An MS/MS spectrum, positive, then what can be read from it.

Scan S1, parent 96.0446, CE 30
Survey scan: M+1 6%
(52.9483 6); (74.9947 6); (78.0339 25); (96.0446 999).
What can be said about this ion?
C5H6NO+; most likely C5H5NO as [M+H]+. No structure assigned. RT 120 s.
Structure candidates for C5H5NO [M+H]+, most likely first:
  33% Pyridine-N-oxide, [O-][n+]1ccccc1
  7% 2-Pyridone, O=c1cccc[nH]1
  5% 4-Pyridinol, O=c1cc[nH]cc1
  55% not listed
Assigned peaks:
  96.0446: C5H6NO+ (precursor)
  78.0339: C5H4N+ (H2O lost)

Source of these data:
Organism: Homo sapiens
MS platform: Thermo Q Exactive Plus Orbitrap
Method: HILIC, positive mode
Material: jejunum lumen supernatant
Time: time point 9
Run details: factor: Time point 9
Title: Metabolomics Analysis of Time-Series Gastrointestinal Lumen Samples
